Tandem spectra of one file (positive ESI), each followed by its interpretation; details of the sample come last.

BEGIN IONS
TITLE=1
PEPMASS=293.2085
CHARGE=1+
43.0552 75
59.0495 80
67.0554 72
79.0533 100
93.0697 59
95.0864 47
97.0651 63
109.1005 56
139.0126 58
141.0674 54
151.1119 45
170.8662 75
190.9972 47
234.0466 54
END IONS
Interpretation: Small ions: 109.1005 C8H13+, 95.0864 C7H11+, 93.0697 C7H9+, 67.0554 C5H7+, 59.0495 C3H7O+, 43.0552 C3H7+. Formula candidates: C13H29N2O5+ 0.48. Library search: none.

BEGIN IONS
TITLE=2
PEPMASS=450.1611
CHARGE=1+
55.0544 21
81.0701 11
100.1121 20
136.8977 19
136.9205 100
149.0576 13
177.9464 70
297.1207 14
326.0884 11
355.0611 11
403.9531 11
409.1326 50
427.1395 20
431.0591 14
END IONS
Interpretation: Small ions: 100.1121 C6H14N+, 81.0701 C6H9+, 55.0544 C4H7+. No formula scored well. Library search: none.

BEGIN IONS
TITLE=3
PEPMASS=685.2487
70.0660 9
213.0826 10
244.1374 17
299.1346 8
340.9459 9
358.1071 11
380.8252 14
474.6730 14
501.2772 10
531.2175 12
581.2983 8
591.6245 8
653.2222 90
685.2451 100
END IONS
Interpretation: Neutral losses: CH4O to 653.2222. Small ions: 70.0660 C4H8N+. No formula scored well. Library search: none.

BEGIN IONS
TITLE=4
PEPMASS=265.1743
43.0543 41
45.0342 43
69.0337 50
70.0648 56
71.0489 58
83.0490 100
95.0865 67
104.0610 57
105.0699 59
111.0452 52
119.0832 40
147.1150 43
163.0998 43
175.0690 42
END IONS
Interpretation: Small ions: 105.0699 C8H9+, 95.0865 C7H11+, 70.0648 C4H8N+, 45.0342 C2H5O+, 43.0543 C3H7+. Often a marker: 70.0648 (proline immonium); isomers are possible. No formula scored well. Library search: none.

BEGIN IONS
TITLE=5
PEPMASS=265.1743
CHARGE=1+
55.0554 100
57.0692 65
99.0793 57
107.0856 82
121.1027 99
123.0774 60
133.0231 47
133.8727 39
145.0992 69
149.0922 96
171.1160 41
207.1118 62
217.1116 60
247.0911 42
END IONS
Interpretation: Small ions: 107.0856 C8H11+, 57.0692 C4H9+, 55.0554 C4H7+. No formula scored well. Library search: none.

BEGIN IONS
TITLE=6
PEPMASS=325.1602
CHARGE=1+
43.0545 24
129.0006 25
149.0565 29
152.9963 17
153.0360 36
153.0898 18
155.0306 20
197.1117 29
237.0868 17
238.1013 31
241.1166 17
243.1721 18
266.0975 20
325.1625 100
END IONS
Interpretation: Small ions: 43.0545 C3H7+. No formula scored well. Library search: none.

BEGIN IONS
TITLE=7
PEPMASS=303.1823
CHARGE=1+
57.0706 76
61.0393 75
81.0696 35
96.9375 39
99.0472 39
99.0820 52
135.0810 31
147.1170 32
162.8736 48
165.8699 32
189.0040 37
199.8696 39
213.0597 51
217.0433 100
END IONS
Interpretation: Small ions: 147.1170 C11H15+, 81.0696 C6H9+, 57.0706 C4H9+. No formula scored well. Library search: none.

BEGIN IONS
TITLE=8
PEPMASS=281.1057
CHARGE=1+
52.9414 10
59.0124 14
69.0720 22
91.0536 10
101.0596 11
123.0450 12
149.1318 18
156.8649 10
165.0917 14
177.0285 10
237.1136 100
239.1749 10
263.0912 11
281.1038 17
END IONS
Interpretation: Formula candidates: C14H18ClN2O2+ 0.53; C11H21O6S+ 0.29. Top candidate: [M+H]+ of C14H17ClN2O2. If C14H18ClN2O2+: fragments: 237.1136 C13H18ClN2+, 165.0917 C10H13O2+, 149.1318 C11H17+. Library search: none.

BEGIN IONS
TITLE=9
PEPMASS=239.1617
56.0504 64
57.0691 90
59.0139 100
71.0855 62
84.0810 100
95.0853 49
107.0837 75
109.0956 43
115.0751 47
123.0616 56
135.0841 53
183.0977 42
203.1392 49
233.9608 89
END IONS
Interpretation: Neutral losses: 2 H2O to 203.1392, C4H8 to 183.0977. Small ions: 71.0855 C5H11+, 59.0139 C2H3O2+, 57.0691 C4H9+. No formula scored well. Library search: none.

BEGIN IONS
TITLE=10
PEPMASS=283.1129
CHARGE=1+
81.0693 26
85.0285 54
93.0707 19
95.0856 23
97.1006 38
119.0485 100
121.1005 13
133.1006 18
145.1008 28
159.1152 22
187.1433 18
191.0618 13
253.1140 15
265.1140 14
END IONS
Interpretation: Small ions: 145.1008 C11H13+, 133.1006 C10H13+, 121.1005 C9H13+, 97.1006 C7H13+, 95.0856 C7H11+, 93.0707 C7H9+, 85.0285 C4H5O2+, 81.0693 C6H9+. No formula scored well. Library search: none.

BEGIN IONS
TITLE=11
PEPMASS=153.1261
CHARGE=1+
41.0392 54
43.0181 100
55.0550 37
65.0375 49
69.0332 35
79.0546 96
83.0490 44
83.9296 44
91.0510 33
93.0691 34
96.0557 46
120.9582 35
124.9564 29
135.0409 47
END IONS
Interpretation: Small ions: 79.0546 C6H7+, 43.0181 C2H3O+, 41.0392 C3H5+. No formula scored well. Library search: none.

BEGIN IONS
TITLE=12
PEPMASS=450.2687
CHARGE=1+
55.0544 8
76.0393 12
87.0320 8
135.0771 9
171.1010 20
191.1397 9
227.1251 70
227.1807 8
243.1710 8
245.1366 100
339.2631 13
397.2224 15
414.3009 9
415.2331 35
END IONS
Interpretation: Neutral losses: H2O + NH3 to 415.2331. Best ion formula, uncertain: C21H40NO9+.

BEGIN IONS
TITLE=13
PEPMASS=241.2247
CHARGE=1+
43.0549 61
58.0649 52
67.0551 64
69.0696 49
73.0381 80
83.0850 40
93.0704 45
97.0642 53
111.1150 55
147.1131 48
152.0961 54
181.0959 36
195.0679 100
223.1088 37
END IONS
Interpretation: No formula scored well. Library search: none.

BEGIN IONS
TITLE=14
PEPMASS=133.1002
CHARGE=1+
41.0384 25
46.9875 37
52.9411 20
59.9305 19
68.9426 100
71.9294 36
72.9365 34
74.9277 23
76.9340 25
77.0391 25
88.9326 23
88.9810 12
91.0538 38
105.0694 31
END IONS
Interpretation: Neutral losses: C2H4 to 105.0694, C3H6 to 91.0538. Best ion formula, uncertain: C10H13+. The call may need more than this one scan. Much of the strong signal is not assigned to this ion.

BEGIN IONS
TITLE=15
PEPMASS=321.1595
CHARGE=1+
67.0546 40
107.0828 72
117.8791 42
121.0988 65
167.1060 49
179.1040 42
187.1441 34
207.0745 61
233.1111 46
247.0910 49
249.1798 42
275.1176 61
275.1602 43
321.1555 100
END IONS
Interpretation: Neutral losses: C2H6O to 275.1176. Small ions: 67.0546 C5H7+. Formula candidates: C16H27NaO3P+ 0.09. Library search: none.

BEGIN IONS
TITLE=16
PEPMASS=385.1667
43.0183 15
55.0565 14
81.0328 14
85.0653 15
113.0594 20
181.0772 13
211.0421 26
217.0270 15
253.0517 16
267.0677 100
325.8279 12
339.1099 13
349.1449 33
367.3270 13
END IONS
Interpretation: Neutral losses: 2 H2O to 349.1449. Small ions: 85.0653 C5H9O+, 43.0183 C2H3O+. Formula candidates: C23H21N4O2+ 0.10. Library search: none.

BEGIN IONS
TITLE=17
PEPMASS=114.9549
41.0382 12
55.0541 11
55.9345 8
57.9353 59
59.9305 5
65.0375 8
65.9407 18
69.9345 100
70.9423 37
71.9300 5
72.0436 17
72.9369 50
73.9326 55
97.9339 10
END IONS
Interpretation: Likely inorganic or metal-containing ion.

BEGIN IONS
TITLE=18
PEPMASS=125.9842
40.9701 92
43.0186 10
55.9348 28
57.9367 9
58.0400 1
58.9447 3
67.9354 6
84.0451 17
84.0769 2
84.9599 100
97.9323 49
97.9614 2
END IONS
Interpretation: Likely inorganic or metal-containing ion.

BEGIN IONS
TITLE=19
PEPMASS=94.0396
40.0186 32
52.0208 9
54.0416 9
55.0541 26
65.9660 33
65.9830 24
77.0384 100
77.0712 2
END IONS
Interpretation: Small ions: 77.0384 C6H5+, 55.0541 C4H7+, 40.0186 C2H2N+. No formula scored well. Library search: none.

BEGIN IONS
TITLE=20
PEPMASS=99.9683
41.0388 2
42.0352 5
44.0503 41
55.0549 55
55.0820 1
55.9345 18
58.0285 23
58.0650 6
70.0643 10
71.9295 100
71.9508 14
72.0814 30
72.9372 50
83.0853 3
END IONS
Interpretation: No formula scored well. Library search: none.

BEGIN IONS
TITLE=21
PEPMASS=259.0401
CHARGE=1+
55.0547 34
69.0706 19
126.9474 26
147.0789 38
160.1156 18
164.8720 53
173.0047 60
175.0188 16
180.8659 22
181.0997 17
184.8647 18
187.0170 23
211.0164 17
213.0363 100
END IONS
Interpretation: Small ions: 69.0706 C5H9+, 55.0547 C4H7+. No formula scored well. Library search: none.

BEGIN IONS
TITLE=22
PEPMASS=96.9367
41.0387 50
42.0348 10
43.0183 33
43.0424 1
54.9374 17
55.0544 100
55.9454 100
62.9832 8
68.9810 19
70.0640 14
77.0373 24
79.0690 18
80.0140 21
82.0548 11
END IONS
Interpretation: No formula scored well. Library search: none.

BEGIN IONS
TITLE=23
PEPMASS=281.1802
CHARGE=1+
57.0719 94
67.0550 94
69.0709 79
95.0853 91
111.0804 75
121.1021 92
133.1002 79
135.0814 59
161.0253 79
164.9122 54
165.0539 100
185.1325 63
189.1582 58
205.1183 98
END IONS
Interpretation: Small ions: 121.1021 C9H13+, 69.0709 C5H9+, 67.0550 C5H7+. No formula scored well. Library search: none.

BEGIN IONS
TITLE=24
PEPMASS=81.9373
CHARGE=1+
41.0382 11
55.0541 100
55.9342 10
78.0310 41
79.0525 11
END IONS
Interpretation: No formula scored well. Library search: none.

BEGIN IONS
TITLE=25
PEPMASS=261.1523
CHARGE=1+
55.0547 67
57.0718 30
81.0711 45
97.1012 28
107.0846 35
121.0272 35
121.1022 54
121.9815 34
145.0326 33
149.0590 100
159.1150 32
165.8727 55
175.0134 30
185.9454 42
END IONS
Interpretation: Small ions: 97.1012 C7H13+, 55.0547 C4H7+. No formula scored well. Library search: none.

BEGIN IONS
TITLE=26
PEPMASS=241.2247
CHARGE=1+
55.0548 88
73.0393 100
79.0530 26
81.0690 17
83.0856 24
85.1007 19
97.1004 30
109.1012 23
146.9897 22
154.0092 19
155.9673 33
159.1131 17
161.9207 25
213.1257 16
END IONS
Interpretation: Small ions: 97.1004 C7H13+. No formula scored well. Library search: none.

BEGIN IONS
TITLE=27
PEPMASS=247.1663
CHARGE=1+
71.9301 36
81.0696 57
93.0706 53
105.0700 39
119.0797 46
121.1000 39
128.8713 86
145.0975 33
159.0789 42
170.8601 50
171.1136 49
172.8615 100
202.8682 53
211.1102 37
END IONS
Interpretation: Small ions: 93.0706 C7H9+, 81.0696 C6H9+. No formula scored well. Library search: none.

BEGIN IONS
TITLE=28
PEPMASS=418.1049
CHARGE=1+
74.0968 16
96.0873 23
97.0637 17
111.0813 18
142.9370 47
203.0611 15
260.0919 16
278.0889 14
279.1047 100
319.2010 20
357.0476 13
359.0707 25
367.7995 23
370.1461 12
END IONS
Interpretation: Small ions: 111.0813 C7H11O+, 74.0968 C4H12N+. No formula scored well. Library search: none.

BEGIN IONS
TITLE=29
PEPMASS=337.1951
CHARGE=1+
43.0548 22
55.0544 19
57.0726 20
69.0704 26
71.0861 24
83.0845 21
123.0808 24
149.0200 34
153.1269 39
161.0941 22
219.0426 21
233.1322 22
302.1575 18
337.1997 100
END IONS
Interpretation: Neutral losses: H2O + NH3 to 302.1575. Small ions: 123.0808 C8H11O+, 83.0845 C6H11+, 71.0861 C5H11+, 69.0704 C5H9+, 55.0544 C4H7+, 43.0548 C3H7+. No formula scored well. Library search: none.

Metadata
Sample origin: Homo sapiens
Acquired on: 6545 Q-TOF LC/MS
Data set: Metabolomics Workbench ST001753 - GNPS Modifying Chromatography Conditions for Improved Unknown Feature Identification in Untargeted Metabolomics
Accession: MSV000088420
